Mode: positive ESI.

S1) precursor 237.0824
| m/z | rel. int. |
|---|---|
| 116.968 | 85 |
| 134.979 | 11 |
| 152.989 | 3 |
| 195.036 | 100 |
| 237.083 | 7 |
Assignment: Probably not a sample metabolite as such: calcium adduct ion, CaC8H21O3S+. Retention time: 2054 s.

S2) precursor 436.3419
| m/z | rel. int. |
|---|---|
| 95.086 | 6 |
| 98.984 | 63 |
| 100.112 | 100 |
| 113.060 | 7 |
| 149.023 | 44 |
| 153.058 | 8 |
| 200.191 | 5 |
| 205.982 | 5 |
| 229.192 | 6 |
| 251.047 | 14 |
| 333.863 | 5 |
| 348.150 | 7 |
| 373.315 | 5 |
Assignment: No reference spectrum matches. No formula scored well. Small ions: 113.060 C6H9O2+, 100.112 C6H14N+, 95.086 C7H11+. Retention time: 2010 s.

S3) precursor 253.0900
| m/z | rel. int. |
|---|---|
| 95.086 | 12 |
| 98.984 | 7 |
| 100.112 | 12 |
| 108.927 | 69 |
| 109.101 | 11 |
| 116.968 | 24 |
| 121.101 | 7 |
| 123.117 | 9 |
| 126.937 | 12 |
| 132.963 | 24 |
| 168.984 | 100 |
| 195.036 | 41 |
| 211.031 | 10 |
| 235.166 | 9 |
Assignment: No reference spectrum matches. No formula scored well. Small ions: 123.117 C9H15+, 121.101 C9H13+, 109.101 C8H13+, 95.086 C7H11+. Retention time: 1978 s.

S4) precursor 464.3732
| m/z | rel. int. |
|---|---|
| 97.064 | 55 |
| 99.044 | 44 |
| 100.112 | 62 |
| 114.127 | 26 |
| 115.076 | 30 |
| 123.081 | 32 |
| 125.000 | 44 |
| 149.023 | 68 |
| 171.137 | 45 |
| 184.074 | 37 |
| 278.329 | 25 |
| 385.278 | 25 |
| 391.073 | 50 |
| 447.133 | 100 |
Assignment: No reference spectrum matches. No formula scored well. Small ions: 123.081 C8H11O+, 115.076 C6H11O2+, 114.127 C7H16N+, 100.112 C6H14N+, 99.044 C5H7O2+. Retention time: 2060 s.

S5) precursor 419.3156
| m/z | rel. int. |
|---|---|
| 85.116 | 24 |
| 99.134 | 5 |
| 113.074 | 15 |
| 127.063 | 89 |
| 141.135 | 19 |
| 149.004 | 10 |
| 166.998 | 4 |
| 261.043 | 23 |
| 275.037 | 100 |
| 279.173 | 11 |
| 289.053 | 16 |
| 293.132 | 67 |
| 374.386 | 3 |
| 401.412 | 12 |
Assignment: Composition C26H43O4+; not identified further. A better scan would help confirm this. Much of the strong signal is not assigned to this ion. Retention time: 2060 s.

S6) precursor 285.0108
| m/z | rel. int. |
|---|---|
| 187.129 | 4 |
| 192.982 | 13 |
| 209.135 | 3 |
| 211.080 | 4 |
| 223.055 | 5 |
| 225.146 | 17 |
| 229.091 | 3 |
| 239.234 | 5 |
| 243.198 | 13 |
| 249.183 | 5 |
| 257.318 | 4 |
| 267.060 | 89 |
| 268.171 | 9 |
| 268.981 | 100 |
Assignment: Reads as inorganic or metal-containing ion. A better scan would help confirm this. Retention time: 2121 s.

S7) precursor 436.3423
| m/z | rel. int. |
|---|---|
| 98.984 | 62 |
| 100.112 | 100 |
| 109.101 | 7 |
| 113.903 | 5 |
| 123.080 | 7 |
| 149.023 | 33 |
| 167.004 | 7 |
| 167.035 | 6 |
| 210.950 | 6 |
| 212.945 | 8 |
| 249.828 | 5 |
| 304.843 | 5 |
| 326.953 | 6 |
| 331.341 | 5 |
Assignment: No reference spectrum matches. No formula scored well. Small ions: 109.101 C8H13+, 100.112 C6H14N+. Retention time: 2080 s.

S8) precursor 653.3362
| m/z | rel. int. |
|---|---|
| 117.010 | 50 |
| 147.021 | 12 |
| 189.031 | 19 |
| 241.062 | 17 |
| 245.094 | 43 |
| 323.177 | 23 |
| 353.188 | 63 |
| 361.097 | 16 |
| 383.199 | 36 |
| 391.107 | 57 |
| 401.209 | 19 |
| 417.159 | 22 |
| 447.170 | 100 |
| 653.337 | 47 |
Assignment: Best ion formula, uncertain: C34H55O8P2+. Retention time: 1966 s.

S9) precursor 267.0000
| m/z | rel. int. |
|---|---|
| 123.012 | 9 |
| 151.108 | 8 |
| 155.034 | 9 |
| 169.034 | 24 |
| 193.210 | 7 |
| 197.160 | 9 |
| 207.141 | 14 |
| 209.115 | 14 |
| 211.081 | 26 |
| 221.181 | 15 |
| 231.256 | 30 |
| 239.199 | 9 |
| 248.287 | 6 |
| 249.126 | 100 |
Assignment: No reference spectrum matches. No formula scored well. Retention time: 1954 s.

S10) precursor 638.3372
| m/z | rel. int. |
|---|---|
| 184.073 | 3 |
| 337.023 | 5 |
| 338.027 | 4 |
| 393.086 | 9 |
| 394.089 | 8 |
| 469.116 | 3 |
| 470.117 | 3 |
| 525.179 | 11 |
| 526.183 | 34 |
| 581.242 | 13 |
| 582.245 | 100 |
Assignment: Best ion formula, uncertain: C33H54NO7P2+. Another ion of the same compound would help confirm this. Much of the strong signal is not assigned to this ion. Retention time: 2009 s.

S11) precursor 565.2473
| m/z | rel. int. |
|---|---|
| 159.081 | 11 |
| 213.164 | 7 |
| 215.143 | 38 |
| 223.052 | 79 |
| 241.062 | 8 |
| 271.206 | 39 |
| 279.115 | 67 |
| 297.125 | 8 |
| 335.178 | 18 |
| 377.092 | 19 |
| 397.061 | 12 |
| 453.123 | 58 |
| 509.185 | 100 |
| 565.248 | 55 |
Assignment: Fragment formulas: 509.185 C25H35O7P2+, 223.052 C11H12O3P+. Best ion formula, uncertain: C29H43O7P2+. Retention time: 2046 s.

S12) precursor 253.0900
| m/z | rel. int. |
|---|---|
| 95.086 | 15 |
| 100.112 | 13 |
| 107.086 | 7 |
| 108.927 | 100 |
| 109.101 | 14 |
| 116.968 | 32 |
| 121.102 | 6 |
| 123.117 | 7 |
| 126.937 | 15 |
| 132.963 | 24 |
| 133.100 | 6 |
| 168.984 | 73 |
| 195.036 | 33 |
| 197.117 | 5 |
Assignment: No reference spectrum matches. No formula scored well. Small ions: 123.117 C9H15+, 121.102 C9H13+, 109.101 C8H13+, 107.086 C8H11+, 95.086 C7H11+. Retention time: 2063 s.

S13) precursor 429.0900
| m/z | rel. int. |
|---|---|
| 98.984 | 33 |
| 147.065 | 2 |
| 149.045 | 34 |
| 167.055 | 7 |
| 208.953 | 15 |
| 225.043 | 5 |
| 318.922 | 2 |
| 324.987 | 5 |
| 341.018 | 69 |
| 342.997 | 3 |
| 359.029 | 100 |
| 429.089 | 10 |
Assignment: Reads as siloxane background ion. Retention time: 2001 s.

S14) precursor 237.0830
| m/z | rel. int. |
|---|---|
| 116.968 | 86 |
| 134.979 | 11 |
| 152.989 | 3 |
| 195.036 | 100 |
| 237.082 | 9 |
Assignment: Probably not a sample metabolite as such: calcium adduct ion, CaC8H21O3S+. Retention time: 1968 s.

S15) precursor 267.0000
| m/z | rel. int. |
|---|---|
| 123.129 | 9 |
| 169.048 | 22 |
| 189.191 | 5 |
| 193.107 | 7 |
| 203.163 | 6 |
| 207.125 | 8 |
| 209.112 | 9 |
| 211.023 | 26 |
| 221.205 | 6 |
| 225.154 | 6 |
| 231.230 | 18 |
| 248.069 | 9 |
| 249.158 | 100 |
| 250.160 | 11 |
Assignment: Reads as inorganic or metal-containing ion. A better scan would help confirm this. Retention time: 2107 s.

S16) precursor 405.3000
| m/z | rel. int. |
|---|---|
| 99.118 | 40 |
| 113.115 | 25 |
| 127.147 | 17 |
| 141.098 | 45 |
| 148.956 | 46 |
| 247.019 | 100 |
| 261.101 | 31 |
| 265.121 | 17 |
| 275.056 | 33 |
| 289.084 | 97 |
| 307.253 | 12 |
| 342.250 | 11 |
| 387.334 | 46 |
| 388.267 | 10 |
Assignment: Best ion formula, uncertain: C25H41O4+. A better scan would help confirm this. Much of the strong signal is not assigned to this ion. Retention time: 1984 s.

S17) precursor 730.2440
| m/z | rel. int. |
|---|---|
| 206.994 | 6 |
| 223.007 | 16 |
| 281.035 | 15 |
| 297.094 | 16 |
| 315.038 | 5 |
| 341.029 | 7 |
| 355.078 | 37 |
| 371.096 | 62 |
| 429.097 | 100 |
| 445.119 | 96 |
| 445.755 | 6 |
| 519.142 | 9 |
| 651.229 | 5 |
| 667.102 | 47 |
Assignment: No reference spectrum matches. Formula candidates: C34H40N3O15+ 0.13. Retention time: 2079 s.

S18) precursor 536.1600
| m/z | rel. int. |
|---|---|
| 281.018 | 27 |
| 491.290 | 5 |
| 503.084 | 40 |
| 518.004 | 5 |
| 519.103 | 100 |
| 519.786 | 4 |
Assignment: Reads as siloxane background ion. A better scan would help confirm this. Retention time: 2072 s.

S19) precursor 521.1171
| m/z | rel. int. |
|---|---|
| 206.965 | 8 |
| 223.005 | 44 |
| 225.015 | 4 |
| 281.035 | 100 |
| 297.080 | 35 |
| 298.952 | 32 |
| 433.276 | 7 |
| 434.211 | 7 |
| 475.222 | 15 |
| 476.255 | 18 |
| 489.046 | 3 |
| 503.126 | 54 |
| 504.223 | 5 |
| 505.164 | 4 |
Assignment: Best ion formula, uncertain: C26H26BrN4O3+. Much of the strong signal is not assigned to this ion. Retention time: 2054 s.

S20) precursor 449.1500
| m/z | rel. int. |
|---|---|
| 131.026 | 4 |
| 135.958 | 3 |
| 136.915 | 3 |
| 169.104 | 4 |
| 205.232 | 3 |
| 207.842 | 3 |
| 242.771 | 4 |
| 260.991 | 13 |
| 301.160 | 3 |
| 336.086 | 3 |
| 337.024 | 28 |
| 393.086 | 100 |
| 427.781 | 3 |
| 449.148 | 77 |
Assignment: Best ion formula, uncertain: C19H31O8P2+. A better scan would help confirm this. Retention time: 2035 s.
Possible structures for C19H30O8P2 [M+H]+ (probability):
CC(C)(C)c1ccc(OP2(=O)OCC3(COP(=O)(O)OC3)CO2)c(C(C)(C)C)c1 (0.28)
none of these (0.72)

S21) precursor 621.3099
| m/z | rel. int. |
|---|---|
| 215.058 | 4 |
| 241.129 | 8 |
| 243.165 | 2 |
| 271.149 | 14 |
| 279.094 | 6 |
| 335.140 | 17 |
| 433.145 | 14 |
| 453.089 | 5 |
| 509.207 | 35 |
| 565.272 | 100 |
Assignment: Composition C33H51O7P2+; not identified further. A better scan would help confirm this. Much of the strong signal is not assigned to this ion. Retention time: 2078 s.

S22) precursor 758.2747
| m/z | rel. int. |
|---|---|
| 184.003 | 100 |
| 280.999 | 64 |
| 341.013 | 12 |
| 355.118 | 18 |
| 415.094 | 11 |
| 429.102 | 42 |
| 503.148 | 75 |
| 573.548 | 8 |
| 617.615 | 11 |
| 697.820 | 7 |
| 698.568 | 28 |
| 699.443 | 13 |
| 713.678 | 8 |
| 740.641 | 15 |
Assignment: Reads as siloxane background ion. A better scan would help confirm this. Retention time: 2097 s.

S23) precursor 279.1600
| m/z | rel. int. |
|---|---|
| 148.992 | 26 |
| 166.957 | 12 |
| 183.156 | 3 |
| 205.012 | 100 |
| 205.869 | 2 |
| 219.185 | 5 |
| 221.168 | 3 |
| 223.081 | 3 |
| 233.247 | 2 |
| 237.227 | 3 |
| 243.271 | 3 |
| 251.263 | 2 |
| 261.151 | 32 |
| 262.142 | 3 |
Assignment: Best ion formula, uncertain: C16H23O4+. A better scan would help confirm this. Much of the strong signal is not assigned to this ion. Retention time: 2004 s.

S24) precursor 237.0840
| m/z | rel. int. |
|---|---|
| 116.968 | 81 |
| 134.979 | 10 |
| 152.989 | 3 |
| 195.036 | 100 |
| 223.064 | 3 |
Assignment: Probably not a sample metabolite as such: calcium adduct ion, CaC8H21O3S+. Retention time: 2115 s.

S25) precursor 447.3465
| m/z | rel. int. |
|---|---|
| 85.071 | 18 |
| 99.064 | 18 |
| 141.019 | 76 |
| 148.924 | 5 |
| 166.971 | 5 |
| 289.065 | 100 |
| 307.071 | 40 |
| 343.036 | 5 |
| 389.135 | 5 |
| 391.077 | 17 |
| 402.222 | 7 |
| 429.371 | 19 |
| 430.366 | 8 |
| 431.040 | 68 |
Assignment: Best ion formula, uncertain: C28H47O4+. Much of the strong signal is not assigned to this ion. Retention time: 1997 s.

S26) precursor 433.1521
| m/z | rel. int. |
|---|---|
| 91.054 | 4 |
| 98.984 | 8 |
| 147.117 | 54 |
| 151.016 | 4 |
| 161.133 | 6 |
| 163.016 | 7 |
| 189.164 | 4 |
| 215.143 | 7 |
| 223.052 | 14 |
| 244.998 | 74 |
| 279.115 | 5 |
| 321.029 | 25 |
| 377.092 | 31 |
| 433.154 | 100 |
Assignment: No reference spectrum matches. No formula scored well. Neutral losses: C4H8 to 377.092. Small ions: 161.133 C12H17+, 147.117 C11H15+, 91.054 C7H7+. Retention time: 2038 s.

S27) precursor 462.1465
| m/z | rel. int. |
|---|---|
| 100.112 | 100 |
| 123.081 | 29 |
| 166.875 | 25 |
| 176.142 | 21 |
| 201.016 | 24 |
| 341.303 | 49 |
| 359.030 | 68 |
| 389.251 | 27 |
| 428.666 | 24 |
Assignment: Reads as siloxane background ion. A better scan would help confirm this. Retention time: 2012 s.

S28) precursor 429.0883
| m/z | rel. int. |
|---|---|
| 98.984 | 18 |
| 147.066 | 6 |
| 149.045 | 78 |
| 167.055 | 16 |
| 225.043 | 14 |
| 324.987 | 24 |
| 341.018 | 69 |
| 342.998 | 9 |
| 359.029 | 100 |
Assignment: Reads as siloxane background ion. Retention time: 2091 s.

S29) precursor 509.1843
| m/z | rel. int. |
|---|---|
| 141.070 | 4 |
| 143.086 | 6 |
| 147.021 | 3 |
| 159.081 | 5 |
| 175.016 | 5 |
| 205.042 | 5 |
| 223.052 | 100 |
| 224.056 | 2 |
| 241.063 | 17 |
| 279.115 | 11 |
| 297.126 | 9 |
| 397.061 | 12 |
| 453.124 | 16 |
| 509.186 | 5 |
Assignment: Reads as metal adduct ion. Retention time: 2024 s.

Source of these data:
Species: Mus musculus
MS platform: LTQ Orbitrap Velos
Material: lung
Method: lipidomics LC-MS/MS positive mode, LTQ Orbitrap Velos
Time: 7 days
Data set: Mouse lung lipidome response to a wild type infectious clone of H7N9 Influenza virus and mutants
